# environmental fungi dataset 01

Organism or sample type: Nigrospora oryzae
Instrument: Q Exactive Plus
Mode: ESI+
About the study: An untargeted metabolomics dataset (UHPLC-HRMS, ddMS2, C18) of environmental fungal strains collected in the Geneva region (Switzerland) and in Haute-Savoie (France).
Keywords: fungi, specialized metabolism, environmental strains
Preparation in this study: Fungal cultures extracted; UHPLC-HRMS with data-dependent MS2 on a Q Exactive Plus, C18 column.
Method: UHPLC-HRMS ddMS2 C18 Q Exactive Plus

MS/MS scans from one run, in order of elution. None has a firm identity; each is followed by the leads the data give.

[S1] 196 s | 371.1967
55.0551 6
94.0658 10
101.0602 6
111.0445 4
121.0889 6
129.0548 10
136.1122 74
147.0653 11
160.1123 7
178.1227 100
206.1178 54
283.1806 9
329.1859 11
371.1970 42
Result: Small ions: 160.1123 C11H14N+, 147.0653 C6H11O4+, 136.1122 C9H14N+, 129.0548 C6H9O3+, 101.0602 C5H9O2+, 94.0658 C6H8N+.

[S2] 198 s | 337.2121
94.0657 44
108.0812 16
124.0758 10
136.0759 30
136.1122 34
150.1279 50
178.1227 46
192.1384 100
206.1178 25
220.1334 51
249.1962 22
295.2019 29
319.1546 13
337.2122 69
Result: Small ions: 150.1279 C10H16N+, 136.1122 C9H14N+, 136.0759 C8H10NO+, 124.0758 C7H10NO+, 108.0812 C7H10N+, 94.0657 C6H8N+.

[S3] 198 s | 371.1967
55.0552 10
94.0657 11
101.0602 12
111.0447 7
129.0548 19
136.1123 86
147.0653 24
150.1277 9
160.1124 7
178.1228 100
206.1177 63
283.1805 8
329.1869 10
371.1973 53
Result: Small ions: 160.1124 C11H14N+, 150.1277 C10H16N+, 147.0653 C6H11O4+, 136.1123 C9H14N+, 129.0548 C6H9O3+, 111.0447 C6H7O2+, 101.0602 C5H9O2+, 94.0657 C6H8N+.

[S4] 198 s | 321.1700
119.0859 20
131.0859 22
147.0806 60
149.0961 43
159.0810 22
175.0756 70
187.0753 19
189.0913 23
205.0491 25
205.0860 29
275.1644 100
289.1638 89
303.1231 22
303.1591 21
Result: Small ions: 149.0961 C10H13O+, 131.0859 C10H11+, 119.0859 C9H11+.

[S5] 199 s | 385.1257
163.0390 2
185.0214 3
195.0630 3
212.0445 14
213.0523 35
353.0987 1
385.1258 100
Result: No confident match or formula.

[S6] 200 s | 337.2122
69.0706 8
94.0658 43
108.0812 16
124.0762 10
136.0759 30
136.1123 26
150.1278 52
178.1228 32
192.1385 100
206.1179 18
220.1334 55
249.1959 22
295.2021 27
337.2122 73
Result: Small ions: 150.1278 C10H16N+, 136.1123 C9H14N+, 136.0759 C8H10NO+, 124.0762 C7H10NO+, 108.0812 C7H10N+, 94.0658 C6H8N+.

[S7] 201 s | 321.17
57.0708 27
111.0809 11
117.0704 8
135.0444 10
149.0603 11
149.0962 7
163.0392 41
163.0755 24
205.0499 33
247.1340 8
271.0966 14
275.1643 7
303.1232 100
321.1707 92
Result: Small ions: 149.0962 C10H13O+, 117.0704 C9H9+, 111.0809 C7H11O+.

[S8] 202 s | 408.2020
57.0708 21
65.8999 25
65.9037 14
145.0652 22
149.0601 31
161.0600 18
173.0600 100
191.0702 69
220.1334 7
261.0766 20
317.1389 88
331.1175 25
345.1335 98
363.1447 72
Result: No confident match or formula.

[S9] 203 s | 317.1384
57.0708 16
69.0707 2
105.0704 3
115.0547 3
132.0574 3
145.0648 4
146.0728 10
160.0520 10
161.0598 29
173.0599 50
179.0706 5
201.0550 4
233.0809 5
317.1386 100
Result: Small ions: 145.0648 C10H9O+, 115.0547 C9H7+, 105.0704 C8H9+.

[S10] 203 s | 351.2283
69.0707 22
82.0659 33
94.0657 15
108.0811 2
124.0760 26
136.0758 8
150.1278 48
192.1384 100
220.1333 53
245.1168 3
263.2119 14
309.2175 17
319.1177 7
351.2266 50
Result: Small ions: 150.1278 C10H16N+, 136.0758 C8H10NO+, 124.0760 C7H10NO+, 94.0657 C6H8N+.

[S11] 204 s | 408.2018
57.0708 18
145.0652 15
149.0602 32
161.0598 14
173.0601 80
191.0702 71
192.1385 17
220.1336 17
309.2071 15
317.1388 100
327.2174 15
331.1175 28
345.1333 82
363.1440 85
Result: Unknown.

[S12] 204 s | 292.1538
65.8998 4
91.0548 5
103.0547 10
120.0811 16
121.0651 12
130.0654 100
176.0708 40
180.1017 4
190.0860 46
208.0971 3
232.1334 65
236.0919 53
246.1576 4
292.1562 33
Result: Small ions: 130.0654 C9H8N+, 121.0651 C8H9O+, 120.0811 C8H10N+, 103.0547 C8H7+, 91.0548 C7H7+.

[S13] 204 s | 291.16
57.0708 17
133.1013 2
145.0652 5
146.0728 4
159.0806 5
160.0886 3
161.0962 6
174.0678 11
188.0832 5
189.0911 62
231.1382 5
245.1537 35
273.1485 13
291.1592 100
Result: Small ions: 161.0962 C11H13O+, 159.0806 C11H11O+.

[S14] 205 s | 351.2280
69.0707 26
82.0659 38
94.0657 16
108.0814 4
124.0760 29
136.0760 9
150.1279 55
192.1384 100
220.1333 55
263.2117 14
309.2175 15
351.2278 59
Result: Small ions: 150.1279 C10H16N+, 136.0760 C8H10NO+, 124.0760 C7H10NO+, 94.0657 C6H8N+.

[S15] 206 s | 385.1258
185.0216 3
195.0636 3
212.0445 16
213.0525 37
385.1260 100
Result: Not annotated.
